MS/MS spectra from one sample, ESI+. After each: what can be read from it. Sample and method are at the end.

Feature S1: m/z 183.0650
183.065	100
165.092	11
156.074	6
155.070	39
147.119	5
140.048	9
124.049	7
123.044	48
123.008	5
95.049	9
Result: Tentatively Syringaldehyde, COc1cc(C=O)cc(OC)c1O or a related isomer (C9H10O4, [M+H]+). This scan alone may not settle the call. Observed at 2.6 min.
Candidates for C9H10O4 [M+H]+, with the chance of each: Syringaldehyde, COc1cc(C=O)cc(OC)c1O 0.39; 1-acetyl-6-oxabicyclo[3.2.1]octane-7,8-dione, CC(=O)C12CCCC(OC1=O)C2=O 0.03; 4,5-dihydroxy-3-methoxy-2-methylbenzaldehyde, COc1c(C)c(C=O)cc(O)c1O 0.03; none of these 0.55
Peak formulas, by exact mass: 95.049 C6H7O+ loss of C3H4O3; 123.044 C7H7O2+ loss of C2H4O2; 155.070 C8H11O3+ loss of CO; 183.065 C9H11O4+ precursor

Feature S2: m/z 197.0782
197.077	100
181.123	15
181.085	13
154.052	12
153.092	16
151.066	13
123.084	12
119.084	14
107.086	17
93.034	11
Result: Ion formula C8H14NaO4+; adduct and structure open. Another ion of the same compound would help confirm this. Observed at 2.6 min.

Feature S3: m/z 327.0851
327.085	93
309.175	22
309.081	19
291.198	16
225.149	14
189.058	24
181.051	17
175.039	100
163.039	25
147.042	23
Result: Best ion formula, uncertain: C18H15O6+. Observed at 2.6 min.

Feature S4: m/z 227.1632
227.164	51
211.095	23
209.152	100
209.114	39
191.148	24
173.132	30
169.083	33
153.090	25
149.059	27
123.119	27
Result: Best ion formula, uncertain: C13H23O3+. Some main peaks are unassigned, so the spectrum may be mixed. Observed at 2.7 min.

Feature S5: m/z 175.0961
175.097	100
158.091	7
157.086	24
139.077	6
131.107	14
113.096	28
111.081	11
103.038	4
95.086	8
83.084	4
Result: Best ion formula, uncertain: C8H15O4+. Observed at 2.7 min.
Candidates for C8H14O4 [M+H]+, with the chance of each: 4-(1-hydroxyethyl)-5-propyl-1,3-dioxolan-2-one, CCCC1OC(=O)OC1C(C)O 0.11; 4-tert-butyl-5-(hydroxymethyl)-1,3-dioxolan-2-one, CC(C)(C)C1OC(=O)OC1CO 0.06; none of these 0.83
Peak formulas, by exact mass: 83.084 C6H11+ loss of C2H4O4; 95.086 C7H11+ loss of CH4O4; 103.038 C4H7O3+ loss of C4H8O; 111.081 C7H11O+ loss of CH2O2 + H2O; 113.096 C7H13O+ loss of CH2O3; 131.107 C7H15O2+ loss of CO2; 139.077 C8H11O2+ loss of 2 H2O; 157.086 C8H13O3+ loss of H2O; 175.097 C8H15O4+ precursor

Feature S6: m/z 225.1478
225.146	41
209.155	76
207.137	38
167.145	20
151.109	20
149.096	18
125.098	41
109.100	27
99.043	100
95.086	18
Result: Best ion formula, uncertain: C13H21O3+. Observed at 2.7 min.

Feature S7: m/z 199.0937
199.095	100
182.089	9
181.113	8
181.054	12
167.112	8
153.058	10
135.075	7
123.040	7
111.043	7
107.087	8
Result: Ion formula C8H16NaO4+; adduct and structure open. Another ion of the same compound would help confirm this. Observed at 2.7 min.

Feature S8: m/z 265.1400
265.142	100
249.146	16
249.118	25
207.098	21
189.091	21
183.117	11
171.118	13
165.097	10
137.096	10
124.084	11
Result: Best ion formula, uncertain: C15H21O4+. This scan alone may not settle the call. Observed at 2.7 min.

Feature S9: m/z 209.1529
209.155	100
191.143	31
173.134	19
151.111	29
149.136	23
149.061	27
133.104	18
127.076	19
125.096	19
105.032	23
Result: Ion formula C13H21O2+; adduct and structure open. Observed at 2.7 min.

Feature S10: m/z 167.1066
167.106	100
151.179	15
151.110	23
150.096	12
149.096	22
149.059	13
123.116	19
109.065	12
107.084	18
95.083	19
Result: Ion formula C10H15O2+; adduct and structure open. Observed at 2.7 min.

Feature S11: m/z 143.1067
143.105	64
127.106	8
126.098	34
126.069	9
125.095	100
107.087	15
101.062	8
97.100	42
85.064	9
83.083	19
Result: Losses from the precursor: H2O to 125.095, 2 H2O to 107.087, CH2O2 to 97.100. Low-mass fragments fit 97.100 C7H13+. No formula scored well. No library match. Observed at 2.7 min.

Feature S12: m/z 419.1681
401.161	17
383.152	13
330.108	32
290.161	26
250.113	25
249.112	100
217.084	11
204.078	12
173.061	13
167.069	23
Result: Best ion formula, uncertain: C22H27O8+. Observed at 2.7 min.
Peak formulas, by exact mass: 167.069 C9H11O3+; 173.061 C11H9O2+; 217.084 C13H13O3+; 249.112 C14H17O4+; 383.152 C22H23O6+ loss of 2 H2O; 401.161 C22H25O7+ loss of H2O

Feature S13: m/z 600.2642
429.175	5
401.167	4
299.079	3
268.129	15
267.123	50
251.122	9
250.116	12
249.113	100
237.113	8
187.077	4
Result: Tentatively Lyoniresinol 9'-glucoside, COc1cc(C2c3c(cc(OC)c(O)c3OC)CC(CO)C2COC2OC(CO)C(O)C(O)C2O)cc(OC)c1O or a related isomer (C28H38O13, [M+NH4]+). Class: Lignan glycosides. Observed at 2.7 min.
Candidates for C28H38O13 [M+NH4]+, with the chance of each: Lyoniresinol 9'-glucoside, COc1cc(C2c3c(cc(OC)c(O)c3OC)CC(CO)C2COC2OC(CO)C(O)C(O)C2O)cc(OC)c1O 0.55; Lyoniresinol 9-glucoside, COc1cc(C2c3c(cc(OC)c(O)c3OC)CC(COC3OC(CO)C(O)C(O)C3O)C2CO)cc(OC)c1O 0.17; none of these 0.28
Peak formulas, by exact mass: 187.077 C12H11O2+; 237.113 C13H17O4+; 249.113 C14H17O4+; 267.123 C14H19O5+; 401.167 C15H29O12+; 429.175 C20H29O10+

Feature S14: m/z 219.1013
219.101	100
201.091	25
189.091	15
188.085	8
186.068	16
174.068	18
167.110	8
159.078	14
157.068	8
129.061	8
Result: Ion formula C13H15O3+; adduct and structure open. Observed at 2.8 min.

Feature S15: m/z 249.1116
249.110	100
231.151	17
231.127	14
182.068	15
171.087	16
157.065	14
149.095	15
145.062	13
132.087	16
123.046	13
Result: Best ion formula, uncertain: C14H17O4+. This scan alone may not settle the call. Observed at 2.8 min.

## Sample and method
Instrument: maXis
Method: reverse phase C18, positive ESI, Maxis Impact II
Run type: blank
Dataset: Lululemon clothes study
